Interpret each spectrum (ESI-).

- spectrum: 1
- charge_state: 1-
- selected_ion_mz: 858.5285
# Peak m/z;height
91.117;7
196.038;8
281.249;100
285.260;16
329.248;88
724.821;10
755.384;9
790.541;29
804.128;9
Best ion formula, uncertain: C46H78NNaO10P-. Another ion of the same compound would help confirm this. Retention 18.1 min. Energy setting: 30.
Peaks:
- 790.541 C45H77NO8P- (loss of CHNaO2)
- 329.248 C22H33O2-
- 285.260 C21H33-
- 281.249 C18H33O2-

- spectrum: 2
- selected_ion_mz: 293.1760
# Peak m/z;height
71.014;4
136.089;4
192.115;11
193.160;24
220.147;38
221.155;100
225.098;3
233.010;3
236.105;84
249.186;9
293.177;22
Likely CC(C)(C)C1=CC(O)(CCC(=O)O)C=C(C(C)(C)C)C1=O or a close isomer (C17H26O4, [M-H]-). Class: Prenol lipids. Retention 18.2 min. Energy setting: 30.
Candidates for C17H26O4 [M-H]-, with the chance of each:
- CC(C)(C)C1=CC(O)(CCC(=O)O)C=C(C(C)(C)C)C1=O: 44%
- other: 56%
Peaks:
- 293.177 precursor
- 249.186 C16H25O2- (loss of CO2)
- 236.105 C13H16O4-•
- 221.155 C14H21O2- (loss of C3H4O2)
- 220.147 C14H20O2-•
- 193.160 C13H21O-
- 192.115 C12H16O2-•

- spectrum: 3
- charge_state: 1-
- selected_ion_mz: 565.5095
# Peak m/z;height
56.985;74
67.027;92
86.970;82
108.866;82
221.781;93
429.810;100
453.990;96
Likely inorganic or metal-containing ion. Retention 18.3 min. Energy setting: 30.

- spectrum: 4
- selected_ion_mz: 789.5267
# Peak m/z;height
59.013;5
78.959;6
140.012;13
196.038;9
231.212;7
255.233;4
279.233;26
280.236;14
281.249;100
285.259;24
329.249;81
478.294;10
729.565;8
Probably PE 40:7, C45H76NO8P, as [M-H]-. The selected precursor is its M+1 isotope peak. The spectrum may be mixed. Retention 18.1 min. Energy setting: 30.

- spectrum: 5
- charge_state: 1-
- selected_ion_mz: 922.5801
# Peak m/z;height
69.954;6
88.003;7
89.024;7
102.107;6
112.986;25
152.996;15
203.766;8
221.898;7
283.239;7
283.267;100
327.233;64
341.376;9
The ion is C48H86NNaO12P-. Another ion of the same compound would help confirm this. Retention 18.1 min. Energy setting: 30.
Peaks:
- 327.233 C22H31O2-
- 112.986 C2H2NaO4-
- 89.024 C3H5O3-
- 88.003 C2H2NO3-

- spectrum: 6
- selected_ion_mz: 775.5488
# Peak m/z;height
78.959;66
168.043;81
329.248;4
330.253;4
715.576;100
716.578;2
The ion is C45H77NO7P-. Class: Glycerophospholipids. The selected precursor is its M+1 isotope peak. The spectrum may be mixed. Retention 18.3 min. Energy setting: 30.

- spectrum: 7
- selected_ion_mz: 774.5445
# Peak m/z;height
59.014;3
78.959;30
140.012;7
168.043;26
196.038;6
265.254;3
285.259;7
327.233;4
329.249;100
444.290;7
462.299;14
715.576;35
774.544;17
Tentatively the lipid PE O-40:7 (C45H78NO7P, [M-H]-). Retention 18.3 min. Energy setting: 30.
Peaks:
- 774.544 precursor
- 462.299 C23H45NO6P-
- 444.290 C23H43NO5P-
- 329.249 C22H33O2-
- 285.259 C21H33-
- 196.038 C5H11NO5P-
- 168.043 C4H11NO4P-
- 140.012 C2H7NO4P-
- 78.959 O3P-

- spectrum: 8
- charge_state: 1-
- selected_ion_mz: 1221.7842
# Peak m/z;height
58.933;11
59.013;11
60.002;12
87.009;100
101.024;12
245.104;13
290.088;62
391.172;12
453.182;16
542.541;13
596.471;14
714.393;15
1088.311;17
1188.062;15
[M-H]- of C62H114N2O21; a weak lead is GM3 d18:1/21:0, CCCCCCCCCCCCCC=CC(O)C(COC1OC(CO)C(OC2OC(CO)C(O)C(OC3(C(=O)O)CC(O)C(NC(C)=O)C(C(O)C(O)CO)O3)C2O)C(O)C1O)NC(=O)CCCCCCCCCCCCCCCCCCCC or something close to it. Retention 18.3 min. Energy setting: 30.
Candidates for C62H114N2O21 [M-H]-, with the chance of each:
- GM3 d18:1/21:0, CCCCCCCCCCCCCC=CC(O)C(COC1OC(CO)C(OC2OC(CO)C(O)C(OC3(C(=O)O)CC(O)C(NC(C)=O)C(C(O)C(O)CO)O3)C2O)C(O)C1O)NC(=O)CCCCCCCCCCCCCCCCCCCC: 29%
- GM3 d20:1/19:0, CCCCCCCCCCCCCCCC=CC(O)C(COC1OC(CO)C(OC2OC(CO)C(O)C(OC3(C(=O)O)CC(O)C(NC(C)=O)C(C(O)C(O)CO)O3)C2O)C(O)C1O)NC(=O)CCCCCCCCCCCCCCCCCC: 26%
- other: 45%
Peaks:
- 714.393 C32H60NO16-
- 391.172 C16H27N2O9-
- 290.088 C11H16NO8-
- 101.024 C4H5O3-
- 87.009 C3H3O3-
- 59.013 C2H3O2-

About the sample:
MS platform: Thermo Q Exactive Orbitrap
Study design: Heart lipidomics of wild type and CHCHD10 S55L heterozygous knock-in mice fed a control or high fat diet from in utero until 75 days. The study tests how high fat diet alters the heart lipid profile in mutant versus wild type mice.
Method: negative mode
Run type: pooled QC
Sample: material: Heart; chromatography: Reversed phase; Imtakt Cadenza CD-C18 (150 x 2.1mm, 3um); sample source: Heart
Dataset: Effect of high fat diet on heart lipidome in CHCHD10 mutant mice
